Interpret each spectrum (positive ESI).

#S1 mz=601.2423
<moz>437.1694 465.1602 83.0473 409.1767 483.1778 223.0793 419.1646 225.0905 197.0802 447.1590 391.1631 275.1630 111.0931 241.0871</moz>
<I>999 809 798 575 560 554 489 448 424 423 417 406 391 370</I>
No formula scored well. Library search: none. Eluted at 840 s.

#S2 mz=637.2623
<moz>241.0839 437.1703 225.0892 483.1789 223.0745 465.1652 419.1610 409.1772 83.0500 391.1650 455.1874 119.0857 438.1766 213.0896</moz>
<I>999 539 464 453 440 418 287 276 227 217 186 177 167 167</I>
Likely formula C35H40O11 ([M+H]+, ion C35H41O11+). Confidence 0.86. Eluted at 843 s.
Structure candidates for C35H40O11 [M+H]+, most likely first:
  chloramultilide D, CC=C(C)C(=O)OCC1(O)C2CC2C2(C)C3CC4(O)C5=C(C6=C(C)C(=O)OC6(O)C(O)C5(C)C5CC54)C34OC(=O)C(CO)=C4CC12: 0.21
  something else: 0.79
Assigned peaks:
  83.0500 C5H7O+
  119.0857 C9H11+
  213.0896 C14H13O2+
  223.0745 C15H11O2+
  241.0839 C15H13O3+
  409.1772 C28H25O3+
  455.1874 C22H31O10+ loss of C13H10O

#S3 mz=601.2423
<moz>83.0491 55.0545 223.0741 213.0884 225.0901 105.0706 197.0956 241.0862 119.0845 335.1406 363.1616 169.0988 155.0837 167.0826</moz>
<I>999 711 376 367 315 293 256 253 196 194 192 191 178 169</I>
Tentative composition C35H37O9+. This ion alone may not settle the call. Confidence 0.85. Eluted at 851 s.
Assigned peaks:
  55.0545 C4H7+
  83.0491 C5H7O+
  105.0706 C8H9+
  119.0845 C9H11+
  155.0837 C12H11+
  197.0956 C14H13O+
  213.0884 C14H13O2+
  223.0741 C15H11O2+
  241.0862 C15H13O3+
  335.1406 C25H19O+
  363.1616 C16H27O9+

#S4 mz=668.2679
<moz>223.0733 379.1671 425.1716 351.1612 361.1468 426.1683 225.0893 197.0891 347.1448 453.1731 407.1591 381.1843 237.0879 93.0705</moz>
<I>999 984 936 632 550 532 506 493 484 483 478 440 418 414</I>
Tentative composition C35H42NO12+. Confidence 0.52. Eluted at 830 s.
Assigned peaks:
  93.0705 C7H9+
  223.0733 C15H11O2+
  347.1448 C19H23O6+
  351.1612 C15H27O9+
  361.1468 C16H25O9+
  379.1671 C27H23O2+
  381.1843 C27H25O2+
  425.1716 C28H25O4+
  426.1683 C27H24NO4+
  453.1731 C22H29O10+

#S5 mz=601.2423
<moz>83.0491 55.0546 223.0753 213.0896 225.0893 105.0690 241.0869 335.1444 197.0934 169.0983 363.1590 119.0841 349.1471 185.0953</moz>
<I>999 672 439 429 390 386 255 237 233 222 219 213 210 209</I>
Tentative composition C35H37O9+. This ion alone may not settle the call. Confidence 0.88. Eluted at 846 s.
Assigned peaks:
  55.0546 C4H7+
  83.0491 C5H7O+
  105.0690 C8H9+
  119.0841 C9H11+
  185.0953 C13H13O+
  213.0896 C14H13O2+
  223.0753 C15H11O2+
  349.1471 C15H25O9+
  363.1590 C23H23O4+

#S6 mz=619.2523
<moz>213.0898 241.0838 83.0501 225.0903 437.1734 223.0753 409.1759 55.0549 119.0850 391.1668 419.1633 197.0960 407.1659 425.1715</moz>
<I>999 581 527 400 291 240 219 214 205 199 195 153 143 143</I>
Likely formula C35H38O10 ([M+H]+, ion C35H39O10+). A better scan would help confirm this. Confidence 0.88. Eluted at 846 s.
Assigned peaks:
  55.0549 C4H7+
  119.0850 C9H11+
  197.0960 C14H13O+
  213.0898 C14H13O2+
  223.0753 C15H11O2+
  241.0838 C15H13O3+
  391.1668 C28H23O2+
  407.1659 C21H27O8+
  409.1759 C28H25O3+
  425.1715 C28H25O4+ loss of C7H14O6
  437.1734 C29H25O4+ loss of C6H14O6

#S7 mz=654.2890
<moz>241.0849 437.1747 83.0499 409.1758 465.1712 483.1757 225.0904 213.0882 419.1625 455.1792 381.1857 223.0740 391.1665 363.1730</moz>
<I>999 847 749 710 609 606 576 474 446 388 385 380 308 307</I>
Tentative composition C35H44NO11+. This ion alone may not settle the call. Confidence 0.81. Eluted at 849 s.
Assigned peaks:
  83.0499 C5H7O+
  223.0740 C15H11O2+
  241.0849 C15H13O3+
  381.1857 C27H25O2+
  455.1792 C21H29NO10+•
  465.1712 C23H29O10+ loss of C12H15NO

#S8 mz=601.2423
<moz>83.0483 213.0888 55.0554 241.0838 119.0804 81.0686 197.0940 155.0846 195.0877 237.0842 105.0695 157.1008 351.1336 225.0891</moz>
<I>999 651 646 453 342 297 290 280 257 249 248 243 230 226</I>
Small ions: 157.1008 C12H13+, 155.0846 C12H11+, 119.0804 C4H11N2O2+, 105.0695 C8H9+. No formula scored well. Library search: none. Eluted at 840 s.

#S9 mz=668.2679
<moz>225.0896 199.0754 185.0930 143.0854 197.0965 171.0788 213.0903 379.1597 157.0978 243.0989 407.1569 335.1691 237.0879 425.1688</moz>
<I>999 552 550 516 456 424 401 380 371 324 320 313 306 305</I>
Tentative composition C35H42NO12+. Confidence 0.54. Eluted at 842 s.
Assigned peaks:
  143.0854 C11H11+
  171.0788 C12H11O+
  197.0965 C14H13O+
  199.0754 C13H11O2+
  213.0903 C14H13O2+
  243.0989 C15H15O3+
  335.1691 C15H27O8+
  379.1597 C16H27O10+
  407.1569 C20H25NO8+•
  425.1688 C20H27NO9+•

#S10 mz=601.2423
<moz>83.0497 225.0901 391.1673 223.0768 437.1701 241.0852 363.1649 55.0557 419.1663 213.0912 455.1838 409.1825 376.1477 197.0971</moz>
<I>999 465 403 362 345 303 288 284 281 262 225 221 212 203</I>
Tentative composition C35H37O9+. This ion alone may not settle the call. Confidence 0.84. Eluted at 843 s.
Assigned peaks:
  83.0497 C5H7O+
  213.0912 C14H13O2+
  241.0852 C15H13O3+
  363.1649 C16H27O9+
  376.1477 C20H24O7+•
  391.1673 C28H23O2+
  409.1825 C21H29O8+ loss of C14H8O
  419.1663 C22H27O8+ loss of C13H10O
  437.1701 C29H25O4+ loss of C6H12O5
  455.1838 C29H27O5+ loss of C6H10O4

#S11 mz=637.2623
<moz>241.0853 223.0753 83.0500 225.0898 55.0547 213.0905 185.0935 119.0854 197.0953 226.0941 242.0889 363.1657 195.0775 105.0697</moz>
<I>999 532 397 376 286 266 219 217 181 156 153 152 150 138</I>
Likely formula C35H40O11 ([M+H]+, ion C35H41O11+). Confidence 0.84. Eluted at 844 s.
Structure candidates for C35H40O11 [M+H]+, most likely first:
  chloramultilide D, CC=C(C)C(=O)OCC1(O)C2CC2C2(C)C3CC4(O)C5=C(C6=C(C)C(=O)OC6(O)C(O)C5(C)C5CC54)C34OC(=O)C(CO)=C4CC12: 0.21
  something else: 0.79
Assigned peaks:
  55.0547 C4H7+
  83.0500 C5H7O+
  105.0697 C8H9+
  119.0854 C9H11+
  197.0953 C14H13O+
  213.0905 C14H13O2+
  223.0753 C15H11O2+
  241.0853 C15H13O3+
  363.1657 C16H27O9+

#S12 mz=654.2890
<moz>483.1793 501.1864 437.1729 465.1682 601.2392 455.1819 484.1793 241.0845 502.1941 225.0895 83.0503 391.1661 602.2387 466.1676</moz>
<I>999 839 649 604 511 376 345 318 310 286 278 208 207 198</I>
Tentative composition C35H44NO11+. This ion alone may not settle the call. Eluted at 849 s.

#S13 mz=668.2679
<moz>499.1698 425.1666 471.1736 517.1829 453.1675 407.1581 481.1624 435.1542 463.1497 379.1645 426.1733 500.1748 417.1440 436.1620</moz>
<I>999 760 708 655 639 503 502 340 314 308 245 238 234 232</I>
Tentative composition C36H38N5O8+. Confidence 0.56. Eluted at 829 s.
Assigned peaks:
  407.1581 C23H23N2O5+
  426.1733 C21H24N5O5+
  453.1675 C29H25O5+
  471.1736 C24H27N2O8+ loss of C12H11N3
  481.1624 C30H25O6+ loss of C6H13N5O2
  499.1698 C30H27O7+ loss of C6H11N5O

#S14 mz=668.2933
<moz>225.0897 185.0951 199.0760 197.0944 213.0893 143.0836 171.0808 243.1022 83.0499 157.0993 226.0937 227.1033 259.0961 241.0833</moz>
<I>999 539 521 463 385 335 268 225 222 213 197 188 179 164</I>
Small ions: 83.0499 C5H7O+. No formula scored well. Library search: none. Eluted at 849 s.

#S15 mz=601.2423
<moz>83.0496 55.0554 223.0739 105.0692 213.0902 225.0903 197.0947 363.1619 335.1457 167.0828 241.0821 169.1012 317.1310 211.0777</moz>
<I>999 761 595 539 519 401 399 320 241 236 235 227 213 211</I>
Tentative composition C35H37O9+. This ion alone may not settle the call. Confidence 0.84. Eluted at 843 s.
Assigned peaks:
  83.0496 C5H7O+
  105.0692 C8H9+
  169.1012 C13H13+
  197.0947 C14H13O+
  213.0902 C14H13O2+
  223.0739 C15H11O2+
  317.1310 C25H17+
  335.1457 C18H23O6+
  363.1619 C16H27O9+

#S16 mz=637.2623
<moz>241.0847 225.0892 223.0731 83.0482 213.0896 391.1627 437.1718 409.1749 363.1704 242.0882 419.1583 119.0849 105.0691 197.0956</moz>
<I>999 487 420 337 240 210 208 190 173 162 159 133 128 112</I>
Likely formula C35H40O11 ([M+H]+, ion C35H41O11+). Confidence 0.87. Eluted at 847 s.
Structure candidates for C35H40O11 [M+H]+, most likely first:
  chloramultilide D, CC=C(C)C(=O)OCC1(O)C2CC2C2(C)C3CC4(O)C5=C(C6=C(C)C(=O)OC6(O)C(O)C5(C)C5CC54)C34OC(=O)C(CO)=C4CC12: 0.21
  something else: 0.79
Assigned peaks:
  83.0482 C5H7O+
  105.0691 C8H9+
  119.0849 C9H11+
  197.0956 C14H13O+
  213.0896 C14H13O2+
  223.0731 C15H11O2+
  241.0847 C15H13O3+
  363.1704 C27H23O+
  409.1749 C28H25O3+

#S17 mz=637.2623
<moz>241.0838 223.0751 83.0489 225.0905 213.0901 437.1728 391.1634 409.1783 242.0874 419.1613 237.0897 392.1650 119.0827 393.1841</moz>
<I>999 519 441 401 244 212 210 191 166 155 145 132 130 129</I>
Likely formula C35H40O11 ([M+H]+, ion C35H41O11+). Confidence 0.87. Eluted at 844 s.
Structure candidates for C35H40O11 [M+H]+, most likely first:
  chloramultilide D, CC=C(C)C(=O)OCC1(O)C2CC2C2(C)C3CC4(O)C5=C(C6=C(C)C(=O)OC6(O)C(O)C5(C)C5CC54)C34OC(=O)C(CO)=C4CC12: 0.21
  something else: 0.79
Assigned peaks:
  83.0489 C5H7O+
  213.0901 C14H13O2+
  223.0751 C15H11O2+
  237.0897 C16H13O2+
  241.0838 C15H13O3+
  392.1650 C17H28O10+•
  393.1841 C28H25O2+
  409.1783 C28H25O3+

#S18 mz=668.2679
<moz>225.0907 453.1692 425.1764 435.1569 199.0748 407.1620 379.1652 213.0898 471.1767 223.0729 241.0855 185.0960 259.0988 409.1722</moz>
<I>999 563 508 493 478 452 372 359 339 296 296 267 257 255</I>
Tentative composition C35H42NO12+. Confidence 0.66. Eluted at 842 s.
Assigned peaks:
  185.0960 C13H13O+
  199.0748 C13H11O2+
  213.0898 C14H13O2+
  223.0729 C15H11O2+
  241.0855 C15H13O3+
  259.0988 C18H13NO+•
  379.1652 C27H23O2+
  409.1722 C20H27NO8+•
  425.1764 C21H29O9+
  471.1767 C29H27O6+ loss of C6H15NO6

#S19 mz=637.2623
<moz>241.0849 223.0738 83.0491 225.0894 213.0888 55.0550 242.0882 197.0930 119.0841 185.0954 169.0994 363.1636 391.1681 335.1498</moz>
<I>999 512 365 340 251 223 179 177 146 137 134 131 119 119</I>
Likely formula C35H40O11 ([M+H]+, ion C35H41O11+). Confidence 0.85. Eluted at 848 s.
Structure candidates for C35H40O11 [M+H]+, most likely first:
  chloramultilide D, CC=C(C)C(=O)OCC1(O)C2CC2C2(C)C3CC4(O)C5=C(C6=C(C)C(=O)OC6(O)C(O)C5(C)C5CC54)C34OC(=O)C(CO)=C4CC12: 0.21
  something else: 0.79
Assigned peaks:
  55.0550 C4H7+
  83.0491 C5H7O+
  119.0841 C9H11+
  169.0994 C13H13+
  185.0954 C13H13O+
  213.0888 C14H13O2+
  223.0738 C15H11O2+
  241.0849 C15H13O3+
  335.1498 C18H23O6+
  363.1636 C16H27O9+

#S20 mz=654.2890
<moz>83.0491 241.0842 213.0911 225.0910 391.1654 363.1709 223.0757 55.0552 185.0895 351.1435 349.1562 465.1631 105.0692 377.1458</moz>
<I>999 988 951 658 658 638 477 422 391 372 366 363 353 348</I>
Tentative composition C35H44NO11+. This ion alone may not settle the call. Confidence 0.81. Eluted at 850 s.
Assigned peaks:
  55.0552 C4H7+
  83.0491 C5H7O+
  105.0692 C8H9+
  213.0911 C14H13O2+
  223.0757 C15H11O2+
  241.0842 C15H13O3+
  349.1562 C26H21O+
  351.1435 C18H23O7+
  377.1458 C19H23NO7+•
  465.1631 C22H27NO10+•

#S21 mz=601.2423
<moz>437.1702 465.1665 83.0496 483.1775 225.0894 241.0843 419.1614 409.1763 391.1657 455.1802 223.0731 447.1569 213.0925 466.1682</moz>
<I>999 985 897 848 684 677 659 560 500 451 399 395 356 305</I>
Tentative composition C35H37O9+. This ion alone may not settle the call. Confidence 0.86. Eluted at 845 s.
Assigned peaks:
  83.0496 C5H7O+
  223.0731 C15H11O2+
  241.0843 C15H13O3+
  391.1657 C28H23O2+
  409.1763 C28H25O3+ loss of C7H12O6
  419.1614 C29H23O3+ loss of C6H14O6
  437.1702 C29H25O4+ loss of C6H12O5
  455.1802 C29H27O5+ loss of C6H10O4
  465.1665 C30H25O5+ loss of C5H12O4
  483.1775 C30H27O6+ loss of C5H10O3

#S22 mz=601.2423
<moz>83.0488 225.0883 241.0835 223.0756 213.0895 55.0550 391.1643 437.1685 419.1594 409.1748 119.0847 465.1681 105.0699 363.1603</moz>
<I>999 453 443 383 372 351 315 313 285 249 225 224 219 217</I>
Tentative composition C35H37O9+. This ion alone may not settle the call. Confidence 0.88. Eluted at 845 s.
Assigned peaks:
  55.0550 C4H7+
  83.0488 C5H7O+
  105.0699 C8H9+
  119.0847 C9H11+
  213.0895 C14H13O2+
  223.0756 C15H11O2+
  241.0835 C15H13O3+
  363.1603 C16H27O9+
  391.1643 C28H23O2+
  409.1748 C28H25O3+ loss of C7H12O6
  419.1594 C29H23O3+ loss of C6H14O6
  465.1681 C30H25O5+ loss of C5H12O4

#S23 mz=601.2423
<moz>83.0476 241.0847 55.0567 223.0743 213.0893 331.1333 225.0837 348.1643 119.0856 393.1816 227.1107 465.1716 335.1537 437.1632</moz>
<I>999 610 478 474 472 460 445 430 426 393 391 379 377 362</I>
Small ions: 119.0856 C9H11+. No formula scored well. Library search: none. Eluted at 840 s.

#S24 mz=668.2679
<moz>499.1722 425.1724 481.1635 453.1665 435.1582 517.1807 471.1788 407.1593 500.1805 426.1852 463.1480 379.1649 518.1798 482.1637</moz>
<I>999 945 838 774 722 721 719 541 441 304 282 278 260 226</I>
Tentative composition C36H38N5O8+. Confidence 0.56. Eluted at 828 s.
Assigned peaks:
  435.1582 C29H23O4+
  481.1635 C30H25O6+ loss of C6H13N5O2
  482.1637 C23H24N5O7+ loss of C13H14O
  499.1722 C30H27O7+ loss of C6H11N5O

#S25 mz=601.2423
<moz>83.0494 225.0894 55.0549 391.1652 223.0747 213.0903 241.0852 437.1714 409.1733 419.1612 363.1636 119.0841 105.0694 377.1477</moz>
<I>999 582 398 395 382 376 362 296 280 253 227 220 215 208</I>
Tentative composition C35H37O9+. This ion alone may not settle the call. Confidence 0.83. Eluted at 851 s.
Assigned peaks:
  55.0549 C4H7+
  83.0494 C5H7O+
  105.0694 C8H9+
  119.0841 C9H11+
  213.0903 C14H13O2+
  223.0747 C15H11O2+
  241.0852 C15H13O3+
  363.1636 C16H27O9+
  391.1652 C28H23O2+
  419.1612 C29H23O3+ loss of C6H14O6
  437.1714 C29H25O4+ loss of C6H12O5

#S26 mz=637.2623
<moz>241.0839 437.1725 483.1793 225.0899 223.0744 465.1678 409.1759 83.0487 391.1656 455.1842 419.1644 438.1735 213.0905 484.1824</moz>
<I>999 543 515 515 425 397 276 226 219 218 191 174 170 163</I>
Likely formula C35H40O11 ([M+H]+, ion C35H41O11+). Confidence 0.86. Eluted at 847 s.
Structure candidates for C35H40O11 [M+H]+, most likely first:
  chloramultilide D, CC=C(C)C(=O)OCC1(O)C2CC2C2(C)C3CC4(O)C5=C(C6=C(C)C(=O)OC6(O)C(O)C5(C)C5CC54)C34OC(=O)C(CO)=C4CC12: 0.21
  something else: 0.79
Assigned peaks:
  83.0487 C5H7O+
  213.0905 C14H13O2+
  223.0744 C15H11O2+
  241.0839 C15H13O3+
  409.1759 C28H25O3+
  455.1842 C29H27O5+ loss of C6H14O6

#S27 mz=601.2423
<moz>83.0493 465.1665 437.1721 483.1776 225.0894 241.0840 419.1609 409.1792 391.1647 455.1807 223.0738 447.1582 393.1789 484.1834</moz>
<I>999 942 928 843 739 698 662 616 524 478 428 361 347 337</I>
Tentative composition C35H37O9+. This ion alone may not settle the call. Confidence 0.87. Eluted at 851 s.
Assigned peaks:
  83.0493 C5H7O+
  223.0738 C15H11O2+
  241.0840 C15H13O3+
  391.1647 C28H23O2+
  409.1792 C28H25O3+ loss of C7H12O6
  419.1609 C29H23O3+ loss of C6H14O6
  437.1721 C29H25O4+ loss of C6H12O5
  455.1807 C29H27O5+ loss of C6H10O4
  465.1665 C30H25O5+ loss of C5H12O4
  483.1776 C30H27O6+ loss of C5H10O3

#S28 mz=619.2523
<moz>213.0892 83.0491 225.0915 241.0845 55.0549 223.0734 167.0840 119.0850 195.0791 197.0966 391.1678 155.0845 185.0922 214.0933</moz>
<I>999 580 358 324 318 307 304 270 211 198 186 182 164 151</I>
Likely formula C35H38O10 ([M+H]+, ion C35H39O10+). A better scan would help confirm this. Confidence 0.88. Eluted at 847 s.
Assigned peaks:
  55.0549 C4H7+
  83.0491 C5H7O+
  119.0850 C9H11+
  155.0845 C12H11+
  167.0840 C13H11+
  195.0791 C14H11O+
  197.0966 C14H13O+
  213.0892 C14H13O2+
  223.0734 C15H11O2+
  241.0845 C15H13O3+
  391.1678 C28H23O2+

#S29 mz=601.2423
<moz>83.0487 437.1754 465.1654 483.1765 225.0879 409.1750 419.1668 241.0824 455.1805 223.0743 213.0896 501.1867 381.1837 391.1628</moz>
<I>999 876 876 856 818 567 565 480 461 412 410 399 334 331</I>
Tentative composition C35H37O9+. This ion alone may not settle the call. Confidence 0.83. Eluted at 842 s.
Assigned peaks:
  83.0487 C5H7O+
  213.0896 C14H13O2+
  223.0743 C15H11O2+
  381.1837 C27H25O2+
  409.1750 C28H25O3+ loss of C7H12O6
  419.1668 C22H27O8+ loss of C13H10O
  455.1805 C29H27O5+ loss of C6H10O4
  465.1654 C30H25O5+ loss of C5H12O4
  483.1765 C30H27O6+ loss of C5H10O3
  501.1867 C30H29O7+ loss of C5H8O2

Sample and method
Organism or sample type: Sarcandra hainanensis
Mass spectrometer: 6520B Q-TOF LC/MS
Material: plant extract
Title: UPLC-MS/MS data of Sarcandra hainanensis extract
